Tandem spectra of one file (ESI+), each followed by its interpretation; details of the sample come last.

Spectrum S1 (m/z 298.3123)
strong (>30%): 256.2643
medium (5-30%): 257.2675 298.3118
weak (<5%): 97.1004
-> C19H40NO+; most likely C19H39NO as [M+H]+. No structure assigned. A better scan would help confirm this. Eluted at 633 s.
Possible structures for C19H39NO [M+H]+ (probability): Palmitoylisopropylamide, CCCCCCCCCCCCCCCC(=O)NC(C)C: 30% | Hexadecanoic acid propylamide, CCCCCCCCCCCCCCCC(=O)NCCC: 3% | not listed: 67%
Peak formulas, by exact mass: 256.2643 = C16H34NO+ | 298.3118 = C19H40NO+ (precursor)

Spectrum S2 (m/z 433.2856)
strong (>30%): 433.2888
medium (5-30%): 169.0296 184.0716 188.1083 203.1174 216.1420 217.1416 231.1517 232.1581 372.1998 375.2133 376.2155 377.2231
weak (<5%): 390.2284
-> Neutral losses: C4H8 to 377.2231. Eluted at 638 s.

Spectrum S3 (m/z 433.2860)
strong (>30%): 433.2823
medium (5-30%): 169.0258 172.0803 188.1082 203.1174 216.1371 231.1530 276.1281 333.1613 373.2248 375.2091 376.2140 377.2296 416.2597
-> Neutral losses: NH3 to 416.2597. Eluted at 638 s.

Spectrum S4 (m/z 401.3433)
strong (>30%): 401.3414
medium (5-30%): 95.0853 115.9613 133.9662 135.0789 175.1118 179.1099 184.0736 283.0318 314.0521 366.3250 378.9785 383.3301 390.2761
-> Fragments with one fitting formula: 95.0853 C7H11+. Eluted at 649 s.

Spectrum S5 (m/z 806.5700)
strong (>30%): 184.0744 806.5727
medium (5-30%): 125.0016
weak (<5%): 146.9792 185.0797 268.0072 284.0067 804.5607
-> C46H81NO8P+; most likely C46H80NO8P as [M+H]+. No structure assigned. Eluted at 650 s.
Peak formulas, by exact mass: 184.0744 = C5H15NO4P+ | 806.5727 = C46H81NO8P+ (precursor)

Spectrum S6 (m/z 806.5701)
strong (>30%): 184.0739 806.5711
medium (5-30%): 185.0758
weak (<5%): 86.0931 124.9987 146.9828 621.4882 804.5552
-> C46H81NO8P+; most likely C46H80NO8P as [M+H]+. No structure assigned. Class: Glycerophospholipids. A better scan would help confirm this. Eluted at 651 s.
Peak formulas, by exact mass: 184.0739 = C5H15NO4P+ | 806.5711 = C46H81NO8P+ (precursor)

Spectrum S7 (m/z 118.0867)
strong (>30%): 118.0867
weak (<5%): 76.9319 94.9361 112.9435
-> Best ion formula, uncertain: C5H12NO2+. Eluted at 652 s.

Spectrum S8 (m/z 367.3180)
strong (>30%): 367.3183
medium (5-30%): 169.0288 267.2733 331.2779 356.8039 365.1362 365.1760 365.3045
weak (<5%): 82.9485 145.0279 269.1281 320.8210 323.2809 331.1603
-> Best ion formula, uncertain: C21H44NaO3+. A better scan would help confirm this. Eluted at 656 s.

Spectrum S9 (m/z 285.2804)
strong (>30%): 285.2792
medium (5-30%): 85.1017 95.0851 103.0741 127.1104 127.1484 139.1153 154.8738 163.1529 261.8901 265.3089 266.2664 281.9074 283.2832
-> The ion is C18H37O2+. A better scan would help confirm this. Eluted at 657 s.

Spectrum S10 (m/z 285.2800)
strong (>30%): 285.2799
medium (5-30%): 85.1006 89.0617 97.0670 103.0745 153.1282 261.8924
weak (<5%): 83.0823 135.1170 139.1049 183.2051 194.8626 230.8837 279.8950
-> Best ion formula, uncertain: C18H37O2+. Eluted at 658 s.

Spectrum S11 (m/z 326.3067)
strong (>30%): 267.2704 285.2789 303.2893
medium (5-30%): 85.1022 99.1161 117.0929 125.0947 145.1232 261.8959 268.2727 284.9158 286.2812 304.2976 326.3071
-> The ion is C20H40NO2+. Eluted at 659 s.

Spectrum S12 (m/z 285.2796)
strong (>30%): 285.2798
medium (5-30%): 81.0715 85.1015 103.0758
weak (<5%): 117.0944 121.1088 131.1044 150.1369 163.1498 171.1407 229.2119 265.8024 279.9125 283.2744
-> Best ion formula, uncertain: C18H37O2+. Eluted at 660 s.

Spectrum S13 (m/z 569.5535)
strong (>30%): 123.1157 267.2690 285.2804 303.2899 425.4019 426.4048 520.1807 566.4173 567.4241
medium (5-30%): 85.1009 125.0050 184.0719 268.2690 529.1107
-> The ion is C36H73O4+. A better scan would help confirm this. Some main peaks are unassigned, so the spectrum may be mixed. Eluted at 662 s.

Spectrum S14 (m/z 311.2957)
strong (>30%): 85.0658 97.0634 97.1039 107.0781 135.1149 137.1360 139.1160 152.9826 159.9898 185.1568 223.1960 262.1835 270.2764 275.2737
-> Neutral losses: 2 H2O to 275.2737. Fragments with one fitting formula: 85.0658 C5H9O+. Eluted at 665 s.

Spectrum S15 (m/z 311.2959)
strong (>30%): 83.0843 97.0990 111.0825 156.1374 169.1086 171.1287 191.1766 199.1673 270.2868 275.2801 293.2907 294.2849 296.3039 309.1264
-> Best ion formula, uncertain: C20H39O2+. Some main peaks are unassigned, so the spectrum may be mixed. Eluted at 666 s.

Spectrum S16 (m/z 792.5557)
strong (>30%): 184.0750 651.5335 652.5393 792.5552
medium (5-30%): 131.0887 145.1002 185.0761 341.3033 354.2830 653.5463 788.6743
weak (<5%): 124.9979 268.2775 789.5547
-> The ion is C45H79NO8P+. Eluted at 666 s.

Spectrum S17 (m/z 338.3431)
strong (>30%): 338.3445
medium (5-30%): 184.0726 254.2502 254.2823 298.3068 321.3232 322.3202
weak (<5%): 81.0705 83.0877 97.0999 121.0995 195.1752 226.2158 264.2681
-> Fragments with one fitting formula: 81.0705 C6H9+. Eluted at 678 s.

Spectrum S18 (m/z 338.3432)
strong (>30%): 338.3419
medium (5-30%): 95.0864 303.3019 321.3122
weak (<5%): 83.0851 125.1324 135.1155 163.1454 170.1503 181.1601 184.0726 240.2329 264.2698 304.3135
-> The ion is C22H44NO+. Eluted at 679 s.

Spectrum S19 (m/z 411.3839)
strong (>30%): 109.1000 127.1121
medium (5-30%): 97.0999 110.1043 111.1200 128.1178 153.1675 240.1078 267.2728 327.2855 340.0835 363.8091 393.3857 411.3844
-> The ion is C26H51O3+. A better scan would help confirm this. Eluted at 680 s.

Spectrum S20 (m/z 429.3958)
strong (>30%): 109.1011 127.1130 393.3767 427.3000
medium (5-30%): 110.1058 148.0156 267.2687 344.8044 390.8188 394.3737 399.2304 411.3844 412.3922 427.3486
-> Best ion formula, uncertain: C26H53O4+. A better scan would help confirm this. Eluted at 683 s.
Peak formulas, by exact mass: 109.1011 = C8H13+ | 127.1130 = C8H15O+ | 267.2687 = C18H35O+ | 411.3844 = C26H51O3+

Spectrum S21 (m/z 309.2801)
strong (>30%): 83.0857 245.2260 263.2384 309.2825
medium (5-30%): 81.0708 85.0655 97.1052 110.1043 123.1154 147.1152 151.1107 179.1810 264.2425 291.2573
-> Neutral losses: C2H6O to 263.2384. Ranked ion formulas (unconfirmed): C20H37O2+ (score 0.58, explains 36%). If right, neutral C20H36O2, [M+H]+. Assuming C20H37O2+: fragment formulas: 263.2384 C18H31O+, 245.2260 C18H29+, 85.0655 C5H9O+, 83.0857 C6H11+, 81.0708 C6H9+. Eluted at 688 s.

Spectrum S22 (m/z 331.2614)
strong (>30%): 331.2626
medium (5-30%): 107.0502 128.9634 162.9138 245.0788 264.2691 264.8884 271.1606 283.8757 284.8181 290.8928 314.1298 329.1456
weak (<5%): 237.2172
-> The ion is C20H36NaO2+. This ion alone may not settle the call. Eluted at 689 s.

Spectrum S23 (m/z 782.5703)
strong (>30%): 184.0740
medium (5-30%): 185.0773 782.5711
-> Likely the lipid PC 36:4 (C44H80NO8P, [M+H]+). Eluted at 690 s.
Peak formulas, by exact mass: 184.0740 = C5H15NO4P+ | 782.5711 = C44H81NO8P+ (precursor)

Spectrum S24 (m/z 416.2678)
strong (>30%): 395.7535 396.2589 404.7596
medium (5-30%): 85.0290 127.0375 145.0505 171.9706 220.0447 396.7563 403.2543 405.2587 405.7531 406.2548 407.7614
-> Fragments with one fitting formula: 85.0290 C4H5O2+. Eluted at 695 s.

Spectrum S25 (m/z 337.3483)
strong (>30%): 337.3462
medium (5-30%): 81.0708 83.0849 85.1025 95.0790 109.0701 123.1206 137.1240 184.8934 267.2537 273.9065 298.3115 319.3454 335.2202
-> Best ion formula, uncertain: C23H45O+. A better scan would help confirm this. Eluted at 707 s.

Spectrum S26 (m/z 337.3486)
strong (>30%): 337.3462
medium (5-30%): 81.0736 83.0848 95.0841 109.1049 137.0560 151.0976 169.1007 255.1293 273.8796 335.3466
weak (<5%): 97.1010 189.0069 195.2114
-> Best ion formula, uncertain: C23H45O+. A better scan would help confirm this. Eluted at 710 s.

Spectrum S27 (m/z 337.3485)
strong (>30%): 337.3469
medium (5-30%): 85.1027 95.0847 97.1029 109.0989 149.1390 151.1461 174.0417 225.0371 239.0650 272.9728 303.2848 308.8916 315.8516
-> Best ion formula, uncertain: C23H45O+. A better scan would help confirm this. Eluted at 711 s.

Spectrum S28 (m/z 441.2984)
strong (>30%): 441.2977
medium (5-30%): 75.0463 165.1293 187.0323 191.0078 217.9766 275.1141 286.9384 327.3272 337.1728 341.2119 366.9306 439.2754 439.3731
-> The ion is C26H42NaO4+. This ion alone may not settle the call. Eluted at 714 s.

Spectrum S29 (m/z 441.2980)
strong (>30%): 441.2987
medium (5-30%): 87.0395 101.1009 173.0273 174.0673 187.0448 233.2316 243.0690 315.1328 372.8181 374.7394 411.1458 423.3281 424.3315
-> The ion is C26H42NaO4+. This ion alone may not settle the call. Eluted at 717 s.

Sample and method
MS platform: maXis
Run type: pooled QC
Data set: CalTech murine model autism study
